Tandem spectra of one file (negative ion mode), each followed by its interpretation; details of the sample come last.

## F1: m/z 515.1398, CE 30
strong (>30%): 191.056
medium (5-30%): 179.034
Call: Tentatively O=C(C=Cc1ccc(OC2OC(CO)C(O)C(O)C2O)c(O)c1)OC1CC(O)(C(=O)O)CC(O)C1O or a related isomer (C22H28O14, [M-H]-). This scan alone may not settle the call. Confidence 0.51. Eluted at 1.6 min.
Fragment ions: 191.056: C7H11O6-
Ranked candidates for C22H28O14 [M-H]-: 15% O=C(C=Cc1ccc(OC2OC(CO)C(O)C(O)C2O)c(O)c1)OC1CC(O)(C(=O)O)CC(O)C1O; 5% 4-O-(4-O-glucopyranosylcaffeoyl)quinic acid, O=C(C=Cc1ccc(OC2OC(CO)C(O)C(O)C2O)c(O)c1)OC1C(O)CC(O)(C(=O)O)CC1O; 80% none of these

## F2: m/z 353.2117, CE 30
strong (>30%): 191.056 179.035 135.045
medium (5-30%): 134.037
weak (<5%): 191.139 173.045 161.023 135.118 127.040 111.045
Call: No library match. Ranked ion formulas (unconfirmed): C16H34O6P- (79% of fragment height). The spectrum may be mixed. Eluted at 1.6 min.

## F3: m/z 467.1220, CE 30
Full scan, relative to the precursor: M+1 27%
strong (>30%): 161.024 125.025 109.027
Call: Ion formula C21H23O12-; adduct and structure open. This scan alone may not settle the call. Confidence 0.97. Eluted at 1.8 min.
Fragment ions: 125.025: C6H5O3-; 161.024: C9H5O3-

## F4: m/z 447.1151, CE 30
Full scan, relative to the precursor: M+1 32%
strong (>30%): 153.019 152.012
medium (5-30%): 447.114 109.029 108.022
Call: Tentatively O=C(O)c1cc(OC2OC(CO)C(O)C(O)C2OC2OCC(O)(CO)C2O)ccc1O or a related isomer (C18H24O13, [M-H]-). Confidence 0.52. Eluted at 1.6 min.
Fragment ions: 108.022: C6H4O2-•; 109.029: C6H5O2-; 152.012: C7H4O4-•; 153.019: C7H5O4-; 447.114: C18H23O13- (precursor)

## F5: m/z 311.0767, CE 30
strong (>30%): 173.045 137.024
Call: Ion formula C14H15O8-; adduct and structure open. Confidence 1.00. Eluted at 1.7 min.
Fragment ions: 137.024: C7H5O3-; 173.045: C7H9O5-

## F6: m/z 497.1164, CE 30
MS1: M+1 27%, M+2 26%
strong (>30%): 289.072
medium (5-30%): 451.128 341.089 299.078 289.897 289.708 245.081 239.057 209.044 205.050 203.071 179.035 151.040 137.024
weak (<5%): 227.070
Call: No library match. Ranked ion formulas (unconfirmed): C19H29O11S2- (90% of fragment height). Eluted at 1.8 min.

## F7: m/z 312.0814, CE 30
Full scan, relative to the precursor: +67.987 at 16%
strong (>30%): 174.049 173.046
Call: Ion formula C14H15O8-; adduct and structure open. The selected precursor is its M+1 isotope peak. Eluted at 1.7 min.

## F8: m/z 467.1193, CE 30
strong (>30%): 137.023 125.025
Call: Ion formula probably C21H23O12-. This scan alone may not settle the call. Eluted at 1.7 min.

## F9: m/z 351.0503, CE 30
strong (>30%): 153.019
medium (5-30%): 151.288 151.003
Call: C13H16ClO9-; most likely C13H16O9 as [M+Cl]-. No structure assigned. This ion alone may not settle the call. Confidence 0.87. Eluted at 1.7 min.
Fragment ions: 153.019: C7H5O4-

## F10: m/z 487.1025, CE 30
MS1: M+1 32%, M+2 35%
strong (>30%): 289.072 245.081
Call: C21H24ClO11-; most likely C21H24O11 as [M+Cl]-. No structure assigned. Confidence 0.81. Eluted at 1.7 min.
Fragment ions: 245.081: C14H13O4-; 289.072: C15H13O6-

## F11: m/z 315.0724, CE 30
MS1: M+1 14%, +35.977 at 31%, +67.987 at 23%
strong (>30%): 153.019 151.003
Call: C13H15O9-; most likely C13H16O9 as [M-H]-. No structure assigned. Confidence 0.98. Eluted at 1.8 min.
Fragment ions: 153.019: C7H5O4-
Ranked candidates for C13H16O9 [M-H]-: 7% O=Cc1c(O)cc(O)cc1OC1OC(CO)C(O)C(O)C1O (in silico); 3% Protocatechuic acid 4-O-beta-glucoside, O=C(O)c1ccc(OC2OC(CO)C(O)C(O)C2O)c(O)c1; 3% 2,3-dihydroxybenzoic acid 3-O-glucoside, O=C(O)c1cccc(OC2OC(CO)C(O)C(O)C2O)c1O; 87% none of these

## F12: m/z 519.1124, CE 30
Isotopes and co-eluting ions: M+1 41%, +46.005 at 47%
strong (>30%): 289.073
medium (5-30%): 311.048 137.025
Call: Ion formula probably C22H24NaO13-. This ion alone may not settle the call. Eluted at 1.8 min.

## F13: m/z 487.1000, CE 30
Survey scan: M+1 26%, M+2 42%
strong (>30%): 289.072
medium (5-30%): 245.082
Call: C21H24ClO11-; most likely C21H24O11 as [M+Cl]-. No structure assigned. Confidence 0.81. Eluted at 1.7 min.
Fragment ions: 245.082: C14H13O4-; 289.072: C15H13O6-

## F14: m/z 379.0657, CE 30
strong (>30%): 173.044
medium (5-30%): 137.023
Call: C15H16NaO10-; most likely C14H16O8 as [M-H+HCOONa]-. No structure assigned. Class: Organooxygen compounds. This ion alone may not settle the call. Confidence 0.93. Eluted at 1.8 min.
Fragment ions: 137.023: C5H6NaO3-; 173.044: C5H10NaO5-

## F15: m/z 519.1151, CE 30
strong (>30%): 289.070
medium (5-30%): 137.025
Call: Ion formula probably C22H24NaO13-. This ion alone may not settle the call. Confidence 0.57. Eluted at 1.8 min.

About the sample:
Species: Ipomoea batatas
MS platform: Shimadzu LCMS-9030
Preparation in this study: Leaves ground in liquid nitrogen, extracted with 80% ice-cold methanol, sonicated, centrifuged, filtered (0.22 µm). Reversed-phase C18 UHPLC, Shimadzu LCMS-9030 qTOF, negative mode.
Sample metadata: strain: Bellevue; material: leaves; extract: 80% methanol; method: reversed-phase C18, negative mode, Shimadzu LCMS-9030 qTOF; number: 3
Data set: Metabolomic profiles of sweet potato (Ipomoea batatas) cultivars: Insights into biochemical differences
